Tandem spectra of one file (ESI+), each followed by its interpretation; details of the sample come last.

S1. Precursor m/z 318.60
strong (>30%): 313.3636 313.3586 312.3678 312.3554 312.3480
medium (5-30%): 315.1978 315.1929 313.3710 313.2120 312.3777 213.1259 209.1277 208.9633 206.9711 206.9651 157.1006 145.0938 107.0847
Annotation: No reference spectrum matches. Formula: undetermined. Retention time: 31.8 min.

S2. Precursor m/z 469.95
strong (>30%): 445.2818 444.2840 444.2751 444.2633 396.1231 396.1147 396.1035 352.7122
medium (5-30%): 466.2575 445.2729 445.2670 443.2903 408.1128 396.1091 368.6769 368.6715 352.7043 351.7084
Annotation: Likely inorganic or metal-containing ion. This scan alone may not settle the call. Confidence 0.78. Retention time: 31.8 min.

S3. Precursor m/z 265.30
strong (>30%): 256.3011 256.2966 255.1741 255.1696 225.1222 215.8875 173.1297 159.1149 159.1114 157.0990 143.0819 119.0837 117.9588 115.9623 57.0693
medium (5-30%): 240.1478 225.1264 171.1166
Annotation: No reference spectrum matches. Formula: undetermined. Retention time: 31.9 min.

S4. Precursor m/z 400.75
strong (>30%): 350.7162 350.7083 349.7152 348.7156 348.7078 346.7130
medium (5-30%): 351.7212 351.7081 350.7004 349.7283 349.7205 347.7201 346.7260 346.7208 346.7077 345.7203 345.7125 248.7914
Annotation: Likely inorganic or metal-containing ion. Confidence 0.65. Retention time: 32.2 min.

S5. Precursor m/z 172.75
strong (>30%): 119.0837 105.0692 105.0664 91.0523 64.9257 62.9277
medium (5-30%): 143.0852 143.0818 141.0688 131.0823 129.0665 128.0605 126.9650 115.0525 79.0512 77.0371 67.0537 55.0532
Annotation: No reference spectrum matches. Formula: undetermined. Retention time: 32.5 min.

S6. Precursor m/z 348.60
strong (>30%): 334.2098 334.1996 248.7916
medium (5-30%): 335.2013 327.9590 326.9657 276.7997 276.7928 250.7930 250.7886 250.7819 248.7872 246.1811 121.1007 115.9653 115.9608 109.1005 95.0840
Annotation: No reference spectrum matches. Formula: undetermined. Retention time: 32.5 min.

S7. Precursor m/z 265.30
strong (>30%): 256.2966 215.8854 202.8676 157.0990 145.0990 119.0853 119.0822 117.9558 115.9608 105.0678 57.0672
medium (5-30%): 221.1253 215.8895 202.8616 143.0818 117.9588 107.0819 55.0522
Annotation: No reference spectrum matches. Formula: undetermined. Retention time: 32.5 min.

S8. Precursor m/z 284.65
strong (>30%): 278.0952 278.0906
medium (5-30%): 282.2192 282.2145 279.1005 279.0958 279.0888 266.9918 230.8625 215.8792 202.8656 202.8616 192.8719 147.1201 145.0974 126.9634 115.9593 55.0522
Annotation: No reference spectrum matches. Formula: undetermined. Retention time: 32.5 min.

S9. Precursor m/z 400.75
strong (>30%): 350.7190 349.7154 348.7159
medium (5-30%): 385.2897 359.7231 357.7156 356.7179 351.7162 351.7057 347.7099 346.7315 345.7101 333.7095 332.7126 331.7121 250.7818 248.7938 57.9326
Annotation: Likely inorganic or metal-containing ion. Confidence 0.80. Retention time: 33.2 min.

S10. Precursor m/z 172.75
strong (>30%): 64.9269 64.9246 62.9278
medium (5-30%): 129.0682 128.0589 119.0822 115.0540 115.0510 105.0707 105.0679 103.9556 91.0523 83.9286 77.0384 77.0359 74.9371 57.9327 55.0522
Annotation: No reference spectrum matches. Formula: undetermined. Retention time: 33.4 min.

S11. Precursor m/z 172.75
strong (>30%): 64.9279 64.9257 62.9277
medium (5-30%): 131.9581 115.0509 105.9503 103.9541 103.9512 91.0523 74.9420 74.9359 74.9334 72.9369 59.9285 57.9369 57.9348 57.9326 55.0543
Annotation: Likely inorganic or metal-containing ion. This scan alone may not settle the call. Confidence 0.78. Retention time: 34.0 min.

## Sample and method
Species named by the depositors: Water
Study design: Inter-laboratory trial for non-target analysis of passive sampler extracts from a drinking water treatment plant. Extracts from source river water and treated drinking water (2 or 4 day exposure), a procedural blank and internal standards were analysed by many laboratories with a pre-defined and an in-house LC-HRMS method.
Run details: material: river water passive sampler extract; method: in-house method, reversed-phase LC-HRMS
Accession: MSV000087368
